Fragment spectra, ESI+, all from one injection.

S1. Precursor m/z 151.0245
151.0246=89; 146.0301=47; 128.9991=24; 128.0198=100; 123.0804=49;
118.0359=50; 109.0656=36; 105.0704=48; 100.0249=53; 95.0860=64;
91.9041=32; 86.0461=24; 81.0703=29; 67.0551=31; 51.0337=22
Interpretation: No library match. No confident formula. Observed at 2.8 min.

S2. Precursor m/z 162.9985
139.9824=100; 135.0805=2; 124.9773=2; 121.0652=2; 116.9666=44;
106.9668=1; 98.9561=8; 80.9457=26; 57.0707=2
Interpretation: Likely inorganic or metal-containing ion. Observed at 2.8 min.

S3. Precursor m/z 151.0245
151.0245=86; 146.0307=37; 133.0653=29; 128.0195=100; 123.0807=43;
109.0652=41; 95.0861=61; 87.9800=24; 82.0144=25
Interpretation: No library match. No confident formula. Observed at 2.7 min.

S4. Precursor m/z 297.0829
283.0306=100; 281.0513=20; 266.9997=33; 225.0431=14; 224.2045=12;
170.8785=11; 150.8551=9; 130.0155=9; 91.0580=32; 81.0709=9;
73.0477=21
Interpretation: Reads as iron adduct ion (FeC10H25O4S+). Observed at 2.8 min.

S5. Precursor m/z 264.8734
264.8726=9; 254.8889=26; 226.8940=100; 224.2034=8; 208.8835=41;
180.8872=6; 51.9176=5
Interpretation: Likely inorganic or metal-containing ion. Observed at 2.7 min.

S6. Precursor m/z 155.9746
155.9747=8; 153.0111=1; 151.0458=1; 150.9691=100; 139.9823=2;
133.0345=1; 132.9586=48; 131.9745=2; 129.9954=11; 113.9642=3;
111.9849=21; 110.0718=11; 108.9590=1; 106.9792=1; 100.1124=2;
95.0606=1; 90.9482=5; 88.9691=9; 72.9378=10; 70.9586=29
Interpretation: Likely inorganic or metal-containing ion. Observed at 2.8 min.

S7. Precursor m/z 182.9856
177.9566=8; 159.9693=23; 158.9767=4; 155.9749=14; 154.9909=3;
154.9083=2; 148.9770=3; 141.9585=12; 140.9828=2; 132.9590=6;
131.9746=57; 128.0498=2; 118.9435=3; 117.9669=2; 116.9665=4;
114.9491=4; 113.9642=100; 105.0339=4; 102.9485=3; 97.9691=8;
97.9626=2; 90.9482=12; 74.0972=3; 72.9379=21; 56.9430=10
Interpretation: Likely inorganic or metal-containing ion. Observed at 2.8 min.

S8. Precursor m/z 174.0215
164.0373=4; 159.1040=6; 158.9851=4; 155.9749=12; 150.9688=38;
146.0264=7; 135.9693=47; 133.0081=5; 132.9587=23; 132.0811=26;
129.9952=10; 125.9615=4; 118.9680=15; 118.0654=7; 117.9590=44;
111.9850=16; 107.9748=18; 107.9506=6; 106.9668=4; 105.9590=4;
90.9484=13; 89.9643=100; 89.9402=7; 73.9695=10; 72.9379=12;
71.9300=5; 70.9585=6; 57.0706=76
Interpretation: Likely inorganic or metal-containing ion. Observed at 2.8 min.

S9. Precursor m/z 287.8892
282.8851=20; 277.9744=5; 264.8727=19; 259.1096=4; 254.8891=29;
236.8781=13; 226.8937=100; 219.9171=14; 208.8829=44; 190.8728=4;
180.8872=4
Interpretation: Likely inorganic or metal-containing ion. Observed at 2.8 min.

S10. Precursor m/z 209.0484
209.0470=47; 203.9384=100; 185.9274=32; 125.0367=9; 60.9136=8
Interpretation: Likely inorganic or metal-containing ion. This scan alone may not settle the call. Observed at 2.8 min.

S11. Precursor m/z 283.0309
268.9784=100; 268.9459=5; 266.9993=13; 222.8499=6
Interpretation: Likely inorganic or metal-containing ion. This scan alone may not settle the call. Observed at 2.8 min.

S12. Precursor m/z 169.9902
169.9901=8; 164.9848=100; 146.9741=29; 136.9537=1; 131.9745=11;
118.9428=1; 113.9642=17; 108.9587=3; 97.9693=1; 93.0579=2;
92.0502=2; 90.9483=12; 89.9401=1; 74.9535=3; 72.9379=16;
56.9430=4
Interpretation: Likely inorganic or metal-containing ion. Observed at 2.8 min.

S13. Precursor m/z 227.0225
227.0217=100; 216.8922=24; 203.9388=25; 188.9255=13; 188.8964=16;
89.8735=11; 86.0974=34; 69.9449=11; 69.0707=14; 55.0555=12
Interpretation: Likely inorganic or metal-containing ion. This scan alone may not settle the call. Observed at 2.8 min.

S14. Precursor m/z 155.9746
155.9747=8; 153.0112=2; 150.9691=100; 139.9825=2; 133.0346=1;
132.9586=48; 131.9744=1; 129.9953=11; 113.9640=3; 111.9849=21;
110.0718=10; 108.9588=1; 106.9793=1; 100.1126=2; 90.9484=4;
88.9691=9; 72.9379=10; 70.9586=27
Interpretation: Likely inorganic or metal-containing ion. Observed at 2.7 min.

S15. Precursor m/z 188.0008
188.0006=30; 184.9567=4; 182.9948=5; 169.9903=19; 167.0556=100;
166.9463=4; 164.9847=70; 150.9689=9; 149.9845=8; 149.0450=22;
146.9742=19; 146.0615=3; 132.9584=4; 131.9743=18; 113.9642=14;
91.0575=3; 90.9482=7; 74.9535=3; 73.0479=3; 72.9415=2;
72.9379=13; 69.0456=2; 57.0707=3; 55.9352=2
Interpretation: Likely siloxane background ion. Observed at 2.8 min.

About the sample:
MS platform: Q Exactive HF
Study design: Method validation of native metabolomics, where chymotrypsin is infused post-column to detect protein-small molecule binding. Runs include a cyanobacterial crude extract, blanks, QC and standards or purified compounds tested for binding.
Run type: pooled QC
Study: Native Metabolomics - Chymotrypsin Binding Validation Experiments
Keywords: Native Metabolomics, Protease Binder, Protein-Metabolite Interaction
